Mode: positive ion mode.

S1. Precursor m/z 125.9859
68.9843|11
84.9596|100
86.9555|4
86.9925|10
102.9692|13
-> Reads as inorganic or metal-containing ion. Retention 0.2 min.

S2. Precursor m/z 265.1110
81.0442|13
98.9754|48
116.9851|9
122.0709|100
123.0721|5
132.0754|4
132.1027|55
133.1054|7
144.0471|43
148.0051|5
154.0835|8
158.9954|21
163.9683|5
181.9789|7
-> The ion is C12H17N4OS+. This scan alone may not settle the call. Retention 0.2 min.
Peak formulas, by exact mass: 144.0471 C6H10NOS+; 122.0709 C6H8N3+; 81.0442 C4H5N2+

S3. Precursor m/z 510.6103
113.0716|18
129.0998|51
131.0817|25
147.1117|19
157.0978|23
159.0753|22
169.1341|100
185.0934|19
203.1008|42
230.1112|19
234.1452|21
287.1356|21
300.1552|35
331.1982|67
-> Small ions: 159.0753 C6H11N2O3+, 147.1117 C6H15N2O2+. Formula: undetermined. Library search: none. Retention 2.6 min.

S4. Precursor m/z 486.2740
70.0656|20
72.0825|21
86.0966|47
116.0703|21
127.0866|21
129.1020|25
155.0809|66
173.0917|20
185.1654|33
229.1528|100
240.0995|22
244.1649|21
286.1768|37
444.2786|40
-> Small ions: 173.0917 C7H13N2O3+, 129.1020 C6H13N2O+, 127.0866 C6H11N2O+, 116.0703 C5H10NO2+, 86.0966 C5H12N+, 70.0656 C4H8N+. Possible markers: 86.0966 (leucine or isoleucine immonium), 70.0656 (proline immonium). Formula: undetermined. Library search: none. Retention 2.9 min.

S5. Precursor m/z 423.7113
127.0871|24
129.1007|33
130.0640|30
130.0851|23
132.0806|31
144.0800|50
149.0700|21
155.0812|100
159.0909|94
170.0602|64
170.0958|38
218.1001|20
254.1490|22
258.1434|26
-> Small ions: 170.0958 C12H12N+, 159.0909 C10H11N2+, 155.0812 C7H11N2O2+, 144.0800 C10H10N+, 132.0806 C9H10N+, 130.0640 C9H8N+, 127.0871 C6H11N2O+. Possible markers: 159.0909 (tryptophan immonium), 130.0640 (indole methylene). Formula: undetermined. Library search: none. Retention 3.1 min.

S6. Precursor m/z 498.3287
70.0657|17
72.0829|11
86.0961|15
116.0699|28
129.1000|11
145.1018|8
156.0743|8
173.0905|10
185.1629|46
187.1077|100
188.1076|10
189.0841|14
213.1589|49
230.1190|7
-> Ion C24H44N5O6+, likely [M+H]+ of C24H43N5O6; structure open. Class: Polypeptides. Retention 3.1 min.
Peak formulas, by exact mass: 213.1589 C11H21N2O2+; 187.1077 C8H15N2O3+; 116.0699 C5H10NO2+; 86.0961 C5H12N+; 70.0657 C4H8N+

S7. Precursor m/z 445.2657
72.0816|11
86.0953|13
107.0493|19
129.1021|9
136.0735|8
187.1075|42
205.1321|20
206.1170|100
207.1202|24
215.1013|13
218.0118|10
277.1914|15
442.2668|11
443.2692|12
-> Ion C20H37N4O7+, likely [M+H]+ of C20H36N4O7; structure open. This scan alone may not settle the call. Retention 3.2 min.
Peak formulas, by exact mass: 277.1914 C16H25N2O2+; 215.1013 C9H15N2O4+; 206.1170 C12H16NO2+; 205.1321 C12H17N2O+; 187.1075 C8H15N2O3+; 129.1021 C6H13N2O+; 107.0493 C7H7O+; 86.0953 C5H12N+
Candidates for C20H36N4O7 [M+H]+, with the chance of each: CC(C)CC(NC(=O)C(NC(=O)C(N)CC(=O)O)C(C)C)C(=O)NC(C(=O)O)C(C)C (in silico) 0.15; CCC(C)C(NC(=O)C(NC(=O)C(N)CC(=O)O)C(C)C)C(=O)NC(C(=O)O)C(C)C (in silico) 0.04; none of these 0.81

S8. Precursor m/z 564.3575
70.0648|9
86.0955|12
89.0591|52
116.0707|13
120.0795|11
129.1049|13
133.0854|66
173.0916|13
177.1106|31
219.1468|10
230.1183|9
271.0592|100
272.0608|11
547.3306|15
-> The ion is C24H54NO13+. Retention 3.4 min.
Peak formulas, by exact mass: 547.3306 C24H51O13+ (NH3 lost); 133.0854 C6H13O3+; 89.0591 C4H9O2+

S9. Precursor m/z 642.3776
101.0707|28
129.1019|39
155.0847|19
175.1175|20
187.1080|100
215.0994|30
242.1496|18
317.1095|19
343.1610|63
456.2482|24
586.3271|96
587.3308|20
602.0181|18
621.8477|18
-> Ion C29H52N7O9+, likely [M+H]+ of C29H51N7O9; structure open. This scan alone may not settle the call. Retention 3.4 min.
Peak formulas, by exact mass: 343.1610 C14H23N4O6+; 242.1496 C11H20N3O3+; 187.1080 C8H15N2O3+; 155.0847 C12H11+; 129.1019 C6H13N2O+; 101.0707 C4H9N2O+

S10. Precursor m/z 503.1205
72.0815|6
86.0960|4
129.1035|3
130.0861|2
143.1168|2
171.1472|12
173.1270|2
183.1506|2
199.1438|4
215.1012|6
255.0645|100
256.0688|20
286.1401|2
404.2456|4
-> Likely Malonyldaidzin, O=C(O)CC(=O)OCC1OC(Oc2ccc3c(=O)c(-c4ccc(O)cc4)coc3c2)C(O)C(O)C1O or a close isomer (C24H22O12, [M+H]+). This scan alone may not settle the call. Retention 3.5 min.
Peak formulas, by exact mass: 255.0645 C15H11O4+
Candidates for C24H22O12 [M+H]+, with the chance of each: Malonyldaidzin, O=C(O)CC(=O)OCC1OC(Oc2ccc3c(=O)c(-c4ccc(O)cc4)coc3c2)C(O)C(O)C1O 0.23; none of these 0.77

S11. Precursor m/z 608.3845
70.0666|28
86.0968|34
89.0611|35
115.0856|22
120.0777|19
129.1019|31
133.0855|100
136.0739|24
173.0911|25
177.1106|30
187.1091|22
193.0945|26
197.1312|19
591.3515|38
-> Tentative composition C26H58NO14+. This scan alone may not settle the call. Retention 3.5 min.

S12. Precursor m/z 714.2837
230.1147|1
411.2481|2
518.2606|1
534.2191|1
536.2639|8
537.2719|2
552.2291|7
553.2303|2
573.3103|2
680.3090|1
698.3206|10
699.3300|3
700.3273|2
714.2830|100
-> Precursor loses C6H10O5 to 552.2291, C6H12O6 to 534.2191. Formula: undetermined. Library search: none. Retention 4.2 min.

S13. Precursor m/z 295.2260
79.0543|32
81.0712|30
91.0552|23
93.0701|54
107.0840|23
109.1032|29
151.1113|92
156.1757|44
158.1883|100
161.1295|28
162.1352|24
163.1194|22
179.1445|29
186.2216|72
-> The ion is C18H31O3+. Much of the strong signal is not assigned to this ion. Retention 6.8 min.

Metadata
Species: Acinonyx jubatus
Mass spectrometer: maXis
Study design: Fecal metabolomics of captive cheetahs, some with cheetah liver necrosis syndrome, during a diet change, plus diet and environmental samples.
Health: healthy
Material: feces
Treatment: Special Beef diet
Study: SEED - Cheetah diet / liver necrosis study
